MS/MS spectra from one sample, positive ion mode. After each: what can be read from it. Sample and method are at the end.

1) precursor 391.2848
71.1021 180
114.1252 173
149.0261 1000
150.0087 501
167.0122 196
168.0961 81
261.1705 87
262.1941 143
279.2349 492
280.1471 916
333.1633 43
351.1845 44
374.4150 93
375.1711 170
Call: Ion C24H39O4+, likely [M+H]+ of C24H38O4; structure open. Some main peaks are unassigned, so the spectrum may be mixed. Eluted at 22.2 min.

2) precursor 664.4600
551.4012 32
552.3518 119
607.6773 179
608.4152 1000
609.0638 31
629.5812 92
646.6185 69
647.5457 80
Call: [M+H]+ of C42H63O4P; best candidate, uncertain: Tris(2,4-di-tert-butylphenyl)phosphate, CC(C)(C)c1ccc(OP(=O)(Oc2ccc(C(C)(C)C)cc2C(C)(C)C)Oc2ccc(C(C)(C)C)cc2C(C)(C)C)c(C(C)(C)C)c1. The selected precursor is its M+1 isotope peak. Confidence 0.64. Eluted at 21.8 min.

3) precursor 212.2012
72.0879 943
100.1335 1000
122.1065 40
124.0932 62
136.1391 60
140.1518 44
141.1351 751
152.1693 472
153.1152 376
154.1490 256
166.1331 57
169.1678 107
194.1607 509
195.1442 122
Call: Best ion formula, uncertain: C13H26NO+. Some main peaks are unassigned, so the spectrum may be mixed. Eluted at 22.5 min.

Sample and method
Mass spectrometer: LTQ Velos ETD
Study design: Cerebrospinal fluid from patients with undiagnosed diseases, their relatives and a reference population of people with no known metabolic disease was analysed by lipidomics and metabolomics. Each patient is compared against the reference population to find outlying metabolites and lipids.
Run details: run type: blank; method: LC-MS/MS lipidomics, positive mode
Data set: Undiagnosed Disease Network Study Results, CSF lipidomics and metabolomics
Tags: metabolomics, lipidomics, rare disease, cerebrospinal fluid, undiagnosed diseases
MassIVE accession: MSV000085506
